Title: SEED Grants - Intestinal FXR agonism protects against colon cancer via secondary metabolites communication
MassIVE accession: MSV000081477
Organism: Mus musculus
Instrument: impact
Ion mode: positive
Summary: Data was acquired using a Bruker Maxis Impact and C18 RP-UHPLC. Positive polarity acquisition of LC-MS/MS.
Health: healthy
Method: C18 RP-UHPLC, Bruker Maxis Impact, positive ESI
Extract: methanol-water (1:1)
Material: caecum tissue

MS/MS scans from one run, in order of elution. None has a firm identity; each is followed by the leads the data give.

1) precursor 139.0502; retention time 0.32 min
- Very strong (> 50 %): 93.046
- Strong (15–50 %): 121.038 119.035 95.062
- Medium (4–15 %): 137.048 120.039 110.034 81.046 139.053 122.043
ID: Best ion formula, uncertain: C6H7N2O2+. This scan alone may not settle the call.

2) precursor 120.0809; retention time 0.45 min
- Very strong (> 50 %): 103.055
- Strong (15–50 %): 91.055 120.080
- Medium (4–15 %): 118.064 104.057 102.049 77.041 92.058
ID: Best ion formula, uncertain: C8H10N+. This scan alone may not settle the call.

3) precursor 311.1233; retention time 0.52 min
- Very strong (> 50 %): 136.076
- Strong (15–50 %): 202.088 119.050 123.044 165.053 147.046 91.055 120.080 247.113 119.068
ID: [M+H]+ of C14H18N2O6; probably Glutamyltyrosine, NC(CCC(=O)NC(Cc1ccc(O)cc1)C(=O)O)C(=O)O or a near isomer. Class: Carboxylic acids and derivatives.
Chance of each structure for C14H18N2O6 [M+H]+: Glutamyltyrosine, NC(CCC(=O)NC(Cc1ccc(O)cc1)C(=O)O)C(=O)O 47%; alpha-Glutamyl-Tyrosine, NC(CCC(=O)O)C(=O)NC(Cc1ccc(O)cc1)C(=O)O 9%; tyrosylglutamic acid, NC(Cc1ccc(O)cc1)C(=O)NC(CCC(=O)O)C(=O)O 8%; other 36%
Assigned peaks: 91.055 = C7H7+; 119.050 = C8H7O+; 120.080 = C8H10N+; 123.044 = C7H7O2+; 136.076 = C8H10NO+

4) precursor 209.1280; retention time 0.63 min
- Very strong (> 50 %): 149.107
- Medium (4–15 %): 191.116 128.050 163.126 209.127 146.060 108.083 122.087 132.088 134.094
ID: The ion is C11H17N2O2+. This scan alone may not settle the call.
Assigned peaks: 128.050 = C9H6N+ (C2H11NO2 lost); 146.060 = C9H8NO+ (C2H9NO lost); 149.107 = C9H13N2+ (C2H4O2 lost); 209.127 = precursor

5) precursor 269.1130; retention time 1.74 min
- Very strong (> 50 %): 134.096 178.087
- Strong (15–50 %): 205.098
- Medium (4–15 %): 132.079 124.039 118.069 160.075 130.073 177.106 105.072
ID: The ion is C12H17N2O5+. This scan alone may not settle the call.
Assigned peaks: 124.039 = C6H6NO2+; 134.096 = C9H12N+; 160.075 = C10H10NO+; 178.087 = C10H12NO2+ (C2H5NO3 lost)

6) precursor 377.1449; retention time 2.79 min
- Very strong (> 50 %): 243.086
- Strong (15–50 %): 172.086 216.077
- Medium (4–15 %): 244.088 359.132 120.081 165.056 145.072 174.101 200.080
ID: [M+H]+ of C17H20N4O6; best candidate, uncertain: Riboflavin, Cc1cc2nc3c(=O)[nH]c(=O)nc-3n(CC(O)C(O)C(O)CO)c2cc1C. Class: Pteridines and derivatives.
Chance of each structure for C17H20N4O6 [M+H]+: Riboflavin, Cc1cc2nc3c(=O)[nH]c(=O)nc-3n(CC(O)C(O)C(O)CO)c2cc1C 58%; Cc1ccc2c(nc3c(=O)[nH]c(=O)nc-3n2CC(O)C(O)C(O)CO)c1C 7%; other 35%
Assigned peaks: 120.081 = C8H10N+; 145.072 = C4H9N4O2+; 172.086 = C10H10N3+; 216.077 = C11H10N3O2+; 243.086 = C11H15O6+

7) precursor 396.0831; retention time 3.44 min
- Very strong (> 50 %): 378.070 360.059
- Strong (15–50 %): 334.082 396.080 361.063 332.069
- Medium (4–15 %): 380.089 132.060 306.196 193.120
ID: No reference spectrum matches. Ranked ion formulas (unconfirmed): C17H16F2N3O4S+ (score 0.32, explains 57%).

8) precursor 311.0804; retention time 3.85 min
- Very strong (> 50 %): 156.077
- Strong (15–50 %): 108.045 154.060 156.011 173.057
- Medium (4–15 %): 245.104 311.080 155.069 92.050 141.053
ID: Likely Sulfadimethoxine, COc1cc(NS(=O)(=O)c2ccc(N)cc2)nc(OC)n1 (C12H14N4O4S, [M+H]+).
Chance of each structure for C12H14N4O4S [M+H]+: Sulfadimethoxine, COc1cc(NS(=O)(=O)c2ccc(N)cc2)nc(OC)n1 79%; Sulfadoxine, COc1ncnc(NS(=O)(=O)c2ccc(N)cc2)c1OC 8%; sulphamoprine, COc1cc(OC)nc(NS(=O)(=O)c2ccc(N)cc2)n1 7%; other 6%
Assigned peaks: 108.045 = C6H6NO+; 154.060 = C6H8N3O2+ from *Nc1cc(OC)nc(OC)n1; 156.011 = C6H6NO2S+ from *S(=O)(=O)c1ccc(N)cc1; 156.077 = C6H10N3O2+ from *Nc1cc(OC)nc(OC)n1; 173.057 = C9H7N3O+•; 245.104 = C12H13N4O2+ (H2O2S lost); 311.080 = precursor

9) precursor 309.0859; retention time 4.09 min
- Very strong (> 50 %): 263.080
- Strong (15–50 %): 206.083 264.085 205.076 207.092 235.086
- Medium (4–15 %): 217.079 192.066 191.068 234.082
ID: Likely Flazin, O=C(O)c1cc2c([nH]c3ccccc32)c(-c2ccc(CO)o2)n1 (C17H12N2O4, [M+H]+). Class: Harmala alkaloids.
Chance of each structure for C17H12N2O4 [M+H]+: Flazin, O=C(O)c1cc2c([nH]c3ccccc32)c(-c2ccc(CO)o2)n1 78%; other 22%
Assigned peaks: 205.076 = C14H9N2+; 206.083 = C14H10N2+•; 207.092 = C14H11N2+; 235.086 = C15H11N2O+ (C2H2O3 lost); 263.080 = C16H11N2O2+ (CH2O2 lost)

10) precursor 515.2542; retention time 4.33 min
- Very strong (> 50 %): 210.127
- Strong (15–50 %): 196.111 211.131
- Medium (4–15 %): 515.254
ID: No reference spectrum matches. Ranked ion formulas (unconfirmed): C26H40N2NaO5S+ (score 0.11, explains 100%).

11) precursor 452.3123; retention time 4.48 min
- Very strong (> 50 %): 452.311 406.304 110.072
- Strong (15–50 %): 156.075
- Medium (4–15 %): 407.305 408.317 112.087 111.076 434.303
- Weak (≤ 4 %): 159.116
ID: Best ion formula, uncertain: C24H42N3O5+. This scan alone may not settle the call.

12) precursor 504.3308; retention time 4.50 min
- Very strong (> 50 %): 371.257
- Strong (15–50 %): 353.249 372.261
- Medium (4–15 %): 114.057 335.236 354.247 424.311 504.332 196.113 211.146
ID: Best ion formula, uncertain: C29H46NO6+.
Assigned peaks: 353.249 = C24H33O2+; 371.257 = C24H35O3+; 504.332 = precursor

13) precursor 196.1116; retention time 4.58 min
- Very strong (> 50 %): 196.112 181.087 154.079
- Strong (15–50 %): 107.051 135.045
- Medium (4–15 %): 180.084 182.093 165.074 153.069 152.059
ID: Best ion formula, uncertain: C14H14N+. This spectrum alone may not be enough to confirm it.

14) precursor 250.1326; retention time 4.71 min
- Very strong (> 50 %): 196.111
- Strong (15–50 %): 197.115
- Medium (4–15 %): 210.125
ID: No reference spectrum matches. Ranked ion formulas (unconfirmed): C16H16N3+ (score 0.12, explains 41%).

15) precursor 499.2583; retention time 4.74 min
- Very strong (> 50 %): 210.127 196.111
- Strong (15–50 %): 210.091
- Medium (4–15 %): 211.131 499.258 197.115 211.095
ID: Ion C31H35N2O4+, likely [M+H]+ of C31H34N2O4; structure open.
Chance of each structure for C31H34N2O4 [M+H]+: CN(C)c1ccc(-c2ccc(CN(C(=O)C3CCCCC3)c3cccc(C=CC(=O)OO)c3)cc2)cc1 (in silico) 11%; COC(=O)C=Cc1cccc(N(Cc2ccc(-c3ccc(N(C)C)cc3)cc2)C(=O)C2CCOCC2)c1 7%; other 82%
Assigned peaks: 196.111 = C14H14N+; 210.091 = C14H12NO+; 210.127 = C15H16N+; 499.258 = precursor

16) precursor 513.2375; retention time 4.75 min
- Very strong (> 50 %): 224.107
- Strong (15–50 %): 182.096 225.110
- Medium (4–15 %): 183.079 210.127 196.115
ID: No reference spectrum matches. Ranked ion formulas (unconfirmed): C23H37N4O7S+ (score 0.18, explains 79%).

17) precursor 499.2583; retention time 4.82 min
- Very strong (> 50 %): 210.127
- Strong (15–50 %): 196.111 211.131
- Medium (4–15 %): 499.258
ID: Ion C31H35N2O4+, likely [M+H]+ of C31H34N2O4; structure open.
Chance of each structure for C31H34N2O4 [M+H]+: CN(C)c1ccc(-c2ccc(CN(C(=O)C3CCCCC3)c3cccc(C=CC(=O)OO)c3)cc2)cc1 (in silico) 11%; COC(=O)C=Cc1cccc(N(Cc2ccc(-c3ccc(N(C)C)cc3)cc2)C(=O)C2CCOCC2)c1 7%; other 82%
Assigned peaks: 196.111 = C14H14N+; 210.127 = C15H16N+; 499.258 = precursor

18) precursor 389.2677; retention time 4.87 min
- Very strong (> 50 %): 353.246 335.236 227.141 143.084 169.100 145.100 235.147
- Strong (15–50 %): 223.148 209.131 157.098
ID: The ion is C24H37O4+.

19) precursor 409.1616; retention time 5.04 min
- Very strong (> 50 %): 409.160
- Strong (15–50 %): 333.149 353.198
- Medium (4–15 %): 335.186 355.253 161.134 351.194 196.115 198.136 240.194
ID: Best ion formula, uncertain: C22H26NaO6+. This scan alone may not settle the call.

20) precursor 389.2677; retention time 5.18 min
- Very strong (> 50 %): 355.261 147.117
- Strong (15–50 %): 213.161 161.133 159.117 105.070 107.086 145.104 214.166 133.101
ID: The ion is C24H37O4+. This scan alone may not settle the call.

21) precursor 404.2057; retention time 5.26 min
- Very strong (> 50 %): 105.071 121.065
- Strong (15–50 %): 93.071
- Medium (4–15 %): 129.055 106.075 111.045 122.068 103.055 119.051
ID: Best ion formula, uncertain: C22H30NO6+. This ion alone may not settle the call.
Assigned peaks: 93.071 = C7H9+; 103.055 = C8H7+; 105.071 = C8H9+; 111.045 = C6H7O2+; 121.065 = C8H9O+; 129.055 = C6H9O3+

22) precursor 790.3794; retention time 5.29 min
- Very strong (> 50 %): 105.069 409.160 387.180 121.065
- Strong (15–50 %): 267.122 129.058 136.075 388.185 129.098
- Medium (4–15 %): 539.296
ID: Best ion formula, uncertain: C44H56NO12+. This ion alone may not settle the call.
Assigned peaks: 121.065 = C8H9O+; 129.058 = C9H7N+•; 136.075 = C8H10NO+; 267.122 = C14H19O5+; 387.180 = C22H27O6+; 409.160 = C31H21O+

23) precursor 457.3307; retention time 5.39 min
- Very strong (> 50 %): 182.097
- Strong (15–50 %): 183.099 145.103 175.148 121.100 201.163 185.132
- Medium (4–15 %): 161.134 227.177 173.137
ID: The ion is C29H45O4+. This scan alone may not settle the call. Some main peaks are unassigned, so the spectrum may be mixed.

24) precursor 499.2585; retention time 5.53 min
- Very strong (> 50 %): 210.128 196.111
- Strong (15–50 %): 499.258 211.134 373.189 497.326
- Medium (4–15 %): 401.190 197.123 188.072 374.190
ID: Best ion formula, uncertain: C31H35N2O4+.

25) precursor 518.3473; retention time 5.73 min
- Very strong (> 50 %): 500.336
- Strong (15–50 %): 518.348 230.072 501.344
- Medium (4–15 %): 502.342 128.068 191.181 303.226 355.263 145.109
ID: Best ion formula, uncertain: C30H48NO6+.
Assigned peaks: 230.072 = C17H10O+•; 355.263 = C24H35O2+; 500.336 = C30H46NO5+ (H2O lost); 501.344 = C30H47NO5+•; 518.348 = precursor

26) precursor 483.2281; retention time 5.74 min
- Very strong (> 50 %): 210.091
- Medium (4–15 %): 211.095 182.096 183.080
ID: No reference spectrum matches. Ranked ion formulas (unconfirmed): C18H35N4O11+ (score 0.22, explains 91%).

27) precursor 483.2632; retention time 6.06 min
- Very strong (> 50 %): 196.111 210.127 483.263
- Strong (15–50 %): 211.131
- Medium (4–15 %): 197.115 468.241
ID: [M+H]+ of C31H34N2O3; best candidate, uncertain: CN(C)c1ccc(-c2ccc(CN(C(=O)C3CCCCC3)c3cccc(C=CC(=O)O)c3)cc2)cc1.
Chance of each structure for C31H34N2O3 [M+H]+: CN(C)c1ccc(-c2ccc(CN(C(=O)C3CCCCC3)c3cccc(C=CC(=O)O)c3)cc2)cc1 70%; CN(C)c1ccc(-c2ccc(CC3(C(=O)Nc4cccc(C=CC(=O)O)c4)CCCCC3)cc2)cc1 4%; other 26%
Assigned peaks: 196.111 = C14H14N+; 210.127 = C15H16N+; 483.263 = precursor

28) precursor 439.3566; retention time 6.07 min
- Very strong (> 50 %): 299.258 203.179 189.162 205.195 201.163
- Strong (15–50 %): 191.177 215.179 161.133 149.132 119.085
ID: The ion is C30H47O2+. This scan alone may not settle the call.

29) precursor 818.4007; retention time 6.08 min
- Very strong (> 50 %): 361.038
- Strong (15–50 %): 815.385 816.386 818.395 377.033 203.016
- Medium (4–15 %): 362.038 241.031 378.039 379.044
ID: Ion C41H62NaO15+, likely [M+Na]+ of C41H62O15; structure open. The selected precursor is its M+1 isotope peak.

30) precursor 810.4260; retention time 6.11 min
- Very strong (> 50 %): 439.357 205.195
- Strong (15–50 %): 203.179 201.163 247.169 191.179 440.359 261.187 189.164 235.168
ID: Best ion formula, uncertain: C41H64NO15+.
Chance of each structure for C41H60O15 [M+NH4]+: Betavulgaroside II, CC1(C)CCC2(C(=O)O)CCC3(C)C(=CCC4C5(C)CCC(OC6OC(C(=O)O)C7OC(O)(C(=O)O)C(OCC(=O)O)OC7C6O)C(C)(C)C5CCC43C)C2C1 19%; CC1(C)CCC2(C(=O)OC3OC(C(=O)O)C(O)C(O)C3O)CCC3(C)C(=CCC4C5(C)CCC(OC6OC(C(=O)O)C(=O)OC6O)C(C)(C)C5CCC43C)C2C1 (in silico) 3%; other 78%
Assigned peaks: 189.164 = C14H21+; 191.179 = C14H23+; 201.163 = C15H21+; 203.179 = C15H23+; 205.195 = C15H25+; 235.168 = C15H23O2+; 247.169 = C16H23O2+; 439.357 = C30H47O2+
